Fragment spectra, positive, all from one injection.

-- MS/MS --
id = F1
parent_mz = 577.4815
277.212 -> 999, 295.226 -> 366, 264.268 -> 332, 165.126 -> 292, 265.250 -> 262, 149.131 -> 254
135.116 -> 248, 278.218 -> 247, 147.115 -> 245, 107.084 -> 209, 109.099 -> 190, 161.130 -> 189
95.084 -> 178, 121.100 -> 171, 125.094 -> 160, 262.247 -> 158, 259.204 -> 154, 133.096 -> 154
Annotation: Assigned ions: 295.226 C18H31O3+, 277.212 C18H29O2+, 265.250 C18H33O+, 165.126 C11H17O+, 149.131 C11H17+, 135.116 C10H15+. Tentative composition C36H65O5+. Estimated probability 0.54. Observed at 499 s.

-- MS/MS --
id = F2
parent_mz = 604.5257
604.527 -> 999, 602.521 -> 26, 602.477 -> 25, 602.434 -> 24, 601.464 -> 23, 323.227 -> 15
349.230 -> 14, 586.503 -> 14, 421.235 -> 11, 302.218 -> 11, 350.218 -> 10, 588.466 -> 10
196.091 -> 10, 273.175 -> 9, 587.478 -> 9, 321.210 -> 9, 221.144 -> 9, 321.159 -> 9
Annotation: Ion formula C36H71NNaO4+; adduct and structure open. Another ion of the same compound would help confirm this. Observed at 516 s.

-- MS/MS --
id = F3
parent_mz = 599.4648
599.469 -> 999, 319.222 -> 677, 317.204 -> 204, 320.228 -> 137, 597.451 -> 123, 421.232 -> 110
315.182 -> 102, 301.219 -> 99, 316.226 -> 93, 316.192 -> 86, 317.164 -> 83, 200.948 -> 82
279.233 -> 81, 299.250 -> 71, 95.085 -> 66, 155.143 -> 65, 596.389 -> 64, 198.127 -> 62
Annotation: Small ions: 95.085 C7H11+. Observed at 523 s.

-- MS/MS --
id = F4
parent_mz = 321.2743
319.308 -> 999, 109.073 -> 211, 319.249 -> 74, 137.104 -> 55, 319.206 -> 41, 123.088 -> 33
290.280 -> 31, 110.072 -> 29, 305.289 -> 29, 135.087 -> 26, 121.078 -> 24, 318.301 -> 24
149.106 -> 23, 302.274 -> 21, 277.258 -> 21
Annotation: Tentative composition C19H38NaO2+. Another ion of the same compound would help confirm this. Some main peaks are unassigned, so the spectrum may be mixed. Observed at 526 s.

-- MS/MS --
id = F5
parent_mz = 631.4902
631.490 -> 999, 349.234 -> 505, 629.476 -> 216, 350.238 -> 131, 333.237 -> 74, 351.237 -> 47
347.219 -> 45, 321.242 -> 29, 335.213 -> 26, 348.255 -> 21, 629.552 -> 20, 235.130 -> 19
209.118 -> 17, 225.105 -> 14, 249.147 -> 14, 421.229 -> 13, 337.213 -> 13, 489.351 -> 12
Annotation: Tentative composition C39H67O6+. A better scan would help confirm this. Estimated probability 0.73. Observed at 529 s.

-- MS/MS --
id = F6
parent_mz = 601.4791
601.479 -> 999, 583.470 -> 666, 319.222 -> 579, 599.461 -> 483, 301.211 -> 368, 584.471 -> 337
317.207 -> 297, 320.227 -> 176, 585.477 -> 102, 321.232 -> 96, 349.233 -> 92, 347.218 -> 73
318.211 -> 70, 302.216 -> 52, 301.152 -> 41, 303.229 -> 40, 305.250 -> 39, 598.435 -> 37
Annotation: Ion C36H66NaO5+, likely [M+Na]+ of C36H66O5; structure open. A better scan would help confirm this. Estimated probability 0.80. Observed at 529 s.
Candidates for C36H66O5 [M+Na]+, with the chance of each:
- CCCCCCC(O)CC=CCCCCCCCC(=O)OC(=O)CCCCCCCC=CCC(O)CCCCCC 0.16
- CCCCCCC(O)CC=CCCCCCCCC(=O)OC(CC=CCCCCCCCC(=O)O)CCCCCC 0.08
- CCCCCCC(CC=CCCCCCCCC(=O)O)OC(CC=CCCCCCCCC(=O)O)CCCCCC 0.04
- CCCCCC=CCC(CCCCCCCCC(=O)O)OC(CC=CCCCCC)CCCCCCCCC(=O)O 0.04
- 10-[(Z)-10-hydroxyoctadec-12-enoyl]oxyoctadec-12-enoic acid, CCCCCC=CCC(O)CCCCCCCCC(=O)OC(CC=CCCCCC)CCCCCCCCC(=O)O 0.04
- not listed 0.64

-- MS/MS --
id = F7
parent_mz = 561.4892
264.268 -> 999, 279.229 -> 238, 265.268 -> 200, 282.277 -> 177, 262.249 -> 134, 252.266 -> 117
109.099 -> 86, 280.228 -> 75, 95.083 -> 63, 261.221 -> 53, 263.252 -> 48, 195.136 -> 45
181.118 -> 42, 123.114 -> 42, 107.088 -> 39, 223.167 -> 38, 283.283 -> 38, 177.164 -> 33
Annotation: Tentative composition C36H65O4+. The call may need more than this one scan. Some main peaks are unassigned, so the spectrum may be mixed. Observed at 530 s.

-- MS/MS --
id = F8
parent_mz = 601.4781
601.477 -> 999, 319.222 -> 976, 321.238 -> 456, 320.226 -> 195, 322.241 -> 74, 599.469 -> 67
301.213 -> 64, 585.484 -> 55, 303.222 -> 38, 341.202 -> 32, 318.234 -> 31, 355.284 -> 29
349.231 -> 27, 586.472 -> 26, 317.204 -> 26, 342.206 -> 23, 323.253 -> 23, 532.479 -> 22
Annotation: Ion C36H66NaO5+, likely [M+Na]+ of C36H66O5; structure open. Estimated probability 0.85. Observed at 540 s.
Candidates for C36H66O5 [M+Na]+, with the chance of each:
- CCCCCCC(O)CC=CCCCCCCCC(=O)OC(=O)CCCCCCCC=CCC(O)CCCCCC 0.23
- CCCCCCC(O)CC=CCCCCCCCC(=O)OC(CC=CCCCCCCCC(=O)O)CCCCCC 0.10
- CCCCCCC(CC=CCCCCCCCC(=O)O)OC(CC=CCCCCCCCC(=O)O)CCCCCC 0.06
- CCCCCC=CCC(CCCCCCCCC(=O)O)OC(CC=CCCCCC)CCCCCCCCC(=O)O 0.05
- 10-[(Z)-10-hydroxyoctadec-12-enoyl]oxyoctadec-12-enoic acid, CCCCCC=CCC(O)CCCCCCCCC(=O)OC(CC=CCCCCC)CCCCCCCCC(=O)O 0.05
- not listed 0.51

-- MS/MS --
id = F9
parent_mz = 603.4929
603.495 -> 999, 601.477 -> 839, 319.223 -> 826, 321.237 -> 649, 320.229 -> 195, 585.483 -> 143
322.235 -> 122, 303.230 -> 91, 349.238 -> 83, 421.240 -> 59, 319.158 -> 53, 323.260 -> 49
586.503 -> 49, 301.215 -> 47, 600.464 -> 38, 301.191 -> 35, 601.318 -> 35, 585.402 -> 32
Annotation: Formula candidates: C33H67N2O7+ 0.34. Losses from the precursor: H2O to 585.483. Observed at 543 s.

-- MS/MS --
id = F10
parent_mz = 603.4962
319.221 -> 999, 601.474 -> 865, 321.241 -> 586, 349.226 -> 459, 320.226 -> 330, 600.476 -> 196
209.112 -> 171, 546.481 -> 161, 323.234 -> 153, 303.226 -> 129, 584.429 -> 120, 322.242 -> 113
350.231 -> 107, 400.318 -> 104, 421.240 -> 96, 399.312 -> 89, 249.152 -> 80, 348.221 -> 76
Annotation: Peaks explained: 399.312 C23H43O5+, 323.234 C23H31O+, 321.241 C20H33O3+, 319.221 C20H31O3+. Tentative composition C38H67O5+. Observed at 549 s.

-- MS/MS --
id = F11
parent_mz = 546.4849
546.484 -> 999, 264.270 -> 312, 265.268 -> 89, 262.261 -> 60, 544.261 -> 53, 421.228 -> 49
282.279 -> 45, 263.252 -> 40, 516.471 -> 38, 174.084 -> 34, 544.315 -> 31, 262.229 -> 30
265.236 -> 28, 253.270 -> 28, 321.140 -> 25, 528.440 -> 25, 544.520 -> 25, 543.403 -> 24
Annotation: Tentative composition C33H65NNaO3+. Another ion of the same compound would help confirm this. Observed at 549 s.

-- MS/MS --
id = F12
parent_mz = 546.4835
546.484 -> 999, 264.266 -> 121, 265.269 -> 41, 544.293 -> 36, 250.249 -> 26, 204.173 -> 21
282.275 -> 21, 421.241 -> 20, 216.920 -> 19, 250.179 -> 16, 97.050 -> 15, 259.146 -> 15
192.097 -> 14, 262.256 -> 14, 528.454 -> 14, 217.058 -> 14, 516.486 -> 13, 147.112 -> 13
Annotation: Tentatively the lipid Cer 33:1;O2 (C33H65NO3, [M+Na]+). Another ion of the same compound would help confirm this. Estimated probability 0.51. Observed at 550 s.

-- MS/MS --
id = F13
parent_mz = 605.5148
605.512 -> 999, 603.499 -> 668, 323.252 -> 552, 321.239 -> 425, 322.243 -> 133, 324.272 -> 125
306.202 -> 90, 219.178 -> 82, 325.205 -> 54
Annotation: Ion formula C36H70NaO5+; adduct and structure open. Another ion of the same compound would help confirm this. Observed at 555 s.

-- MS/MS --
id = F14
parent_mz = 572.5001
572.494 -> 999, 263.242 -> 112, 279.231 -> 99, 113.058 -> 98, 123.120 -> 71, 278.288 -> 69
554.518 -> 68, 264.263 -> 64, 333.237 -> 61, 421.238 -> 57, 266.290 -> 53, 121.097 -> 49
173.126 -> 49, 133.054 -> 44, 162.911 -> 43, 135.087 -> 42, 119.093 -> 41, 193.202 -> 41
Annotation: Tentative composition C37H66NO3+. A better scan would help confirm this. Observed at 556 s.

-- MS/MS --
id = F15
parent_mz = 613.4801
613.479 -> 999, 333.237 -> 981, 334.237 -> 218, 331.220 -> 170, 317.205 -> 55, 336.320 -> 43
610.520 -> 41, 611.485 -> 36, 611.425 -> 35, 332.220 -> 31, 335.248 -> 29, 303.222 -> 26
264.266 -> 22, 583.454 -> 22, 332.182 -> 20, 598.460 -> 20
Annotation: Tentative composition C39H65O5+. A better scan would help confirm this. Estimated probability 0.71. Observed at 557 s.

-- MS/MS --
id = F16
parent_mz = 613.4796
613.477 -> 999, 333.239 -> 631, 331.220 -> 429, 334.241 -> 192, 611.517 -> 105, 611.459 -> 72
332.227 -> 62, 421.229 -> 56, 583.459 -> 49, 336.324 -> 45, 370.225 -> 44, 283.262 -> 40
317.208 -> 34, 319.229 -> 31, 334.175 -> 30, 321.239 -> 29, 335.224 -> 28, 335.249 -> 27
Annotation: Tentative composition C39H65O5+. A better scan would help confirm this. Observed at 558 s.

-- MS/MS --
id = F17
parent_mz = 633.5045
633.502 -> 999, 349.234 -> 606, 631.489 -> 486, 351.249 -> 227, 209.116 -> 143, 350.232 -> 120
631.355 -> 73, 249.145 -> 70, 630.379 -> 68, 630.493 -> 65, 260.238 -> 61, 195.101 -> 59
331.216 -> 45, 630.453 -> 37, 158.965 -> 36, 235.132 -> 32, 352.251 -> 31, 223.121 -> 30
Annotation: Tentative composition C37H70NaO6+. Observed at 559 s.

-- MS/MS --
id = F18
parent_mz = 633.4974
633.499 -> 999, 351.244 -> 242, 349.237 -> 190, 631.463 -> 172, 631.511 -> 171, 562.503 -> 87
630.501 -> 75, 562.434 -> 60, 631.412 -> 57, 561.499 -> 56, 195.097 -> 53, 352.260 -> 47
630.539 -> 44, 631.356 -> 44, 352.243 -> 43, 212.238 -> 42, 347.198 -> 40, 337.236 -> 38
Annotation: Tentative composition C34H69N2O8+. A better scan would help confirm this. Observed at 567 s.

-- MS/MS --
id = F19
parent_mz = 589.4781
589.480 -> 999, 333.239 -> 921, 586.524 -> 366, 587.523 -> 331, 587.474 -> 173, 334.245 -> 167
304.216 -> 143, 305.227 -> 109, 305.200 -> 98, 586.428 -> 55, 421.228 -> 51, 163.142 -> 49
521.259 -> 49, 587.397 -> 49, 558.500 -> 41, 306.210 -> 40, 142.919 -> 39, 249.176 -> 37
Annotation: Tentative composition C35H66NaO5+. A better scan would help confirm this. Observed at 575 s.

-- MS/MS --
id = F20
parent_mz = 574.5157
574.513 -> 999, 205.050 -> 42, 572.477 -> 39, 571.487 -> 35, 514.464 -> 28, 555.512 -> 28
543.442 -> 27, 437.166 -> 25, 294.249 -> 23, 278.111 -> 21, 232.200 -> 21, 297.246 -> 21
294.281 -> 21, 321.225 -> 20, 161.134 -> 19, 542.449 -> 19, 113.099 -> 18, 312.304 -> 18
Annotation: Ion formula C35H69NNaO3+; adduct and structure open. Another ion of the same compound would help confirm this. Observed at 575 s.

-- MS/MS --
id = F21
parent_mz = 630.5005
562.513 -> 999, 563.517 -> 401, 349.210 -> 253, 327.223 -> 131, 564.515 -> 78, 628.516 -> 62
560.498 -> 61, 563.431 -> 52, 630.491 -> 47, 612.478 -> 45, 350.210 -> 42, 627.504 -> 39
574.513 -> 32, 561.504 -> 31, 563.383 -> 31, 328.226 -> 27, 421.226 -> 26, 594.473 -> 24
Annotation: Likely inorganic or metal-containing ion. Estimated probability 0.80. Observed at 577 s.

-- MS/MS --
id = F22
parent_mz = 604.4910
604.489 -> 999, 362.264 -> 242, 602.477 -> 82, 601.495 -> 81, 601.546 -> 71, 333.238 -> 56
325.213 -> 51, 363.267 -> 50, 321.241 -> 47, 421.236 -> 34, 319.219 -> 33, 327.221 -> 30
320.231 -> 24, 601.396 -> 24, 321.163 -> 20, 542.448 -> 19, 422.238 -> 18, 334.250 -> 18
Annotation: Peaks explained: 362.264 C22H36NO3+, 333.238 C21H33O3+. Tentative composition C37H66NO5+. Estimated probability 0.54. Observed at 583 s.

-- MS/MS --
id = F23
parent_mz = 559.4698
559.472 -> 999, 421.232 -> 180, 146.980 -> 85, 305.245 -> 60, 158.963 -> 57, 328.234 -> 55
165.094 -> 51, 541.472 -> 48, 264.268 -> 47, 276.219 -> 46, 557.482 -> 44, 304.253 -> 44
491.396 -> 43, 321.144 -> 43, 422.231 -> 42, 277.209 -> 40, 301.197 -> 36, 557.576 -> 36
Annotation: Tentative composition C36H63O4+. Another ion of the same compound would help confirm this. Observed at 584 s.

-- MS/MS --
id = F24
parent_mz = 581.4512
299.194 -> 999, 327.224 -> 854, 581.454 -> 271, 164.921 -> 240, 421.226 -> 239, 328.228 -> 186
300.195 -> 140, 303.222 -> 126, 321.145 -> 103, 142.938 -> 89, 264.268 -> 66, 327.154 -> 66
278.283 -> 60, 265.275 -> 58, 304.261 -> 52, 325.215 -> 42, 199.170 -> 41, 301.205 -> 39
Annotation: Fragments: 327.224 C20H32NaO2+, 299.194 C18H28NaO2+. Tentative composition C36H62NaO4+. Estimated probability 0.74. Observed at 586 s.
Candidates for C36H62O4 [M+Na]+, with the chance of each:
- CCCCCC=CCC=CCC=CCC=CCCCC(=O)OC(CCCCCCCCCCCCC)CC(=O)O 0.08
- CCCCCC=CCC=CCC=CCC=CCCCC(=O)OC(CCCCCCCCCCCCCC)C(=O)O 0.07
- CCCCCC=CCC=CCC=CCC=CCCCC(=O)OC(CCCCCCCC)CCCCCCC(=O)O 0.06
- CCCCCC=CCC=CCC=CCC=CCCCC(=O)OC(CCCCCCCCC)CCCCCC(=O)O 0.05
- CCCCCC=CCC=CCC=CCC=CCCCC(=O)OC(CCCCC)CCCCCCCCCC(=O)O 0.05
- not listed 0.69

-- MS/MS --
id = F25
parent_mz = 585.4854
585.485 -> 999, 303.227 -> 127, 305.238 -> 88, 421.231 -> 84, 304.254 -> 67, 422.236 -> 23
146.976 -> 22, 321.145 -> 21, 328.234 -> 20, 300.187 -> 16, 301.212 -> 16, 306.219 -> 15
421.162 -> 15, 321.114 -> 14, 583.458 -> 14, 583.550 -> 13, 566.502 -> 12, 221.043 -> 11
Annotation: Tentative composition C38H65O4+. Another ion of the same compound would help confirm this. Observed at 589 s.

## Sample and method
Source given for the study: animalia
Instrument: maXis
Preparation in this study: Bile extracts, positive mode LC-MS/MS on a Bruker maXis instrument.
Material: bile
Method: positive mode LC-MS/MS, maXis
Dataset: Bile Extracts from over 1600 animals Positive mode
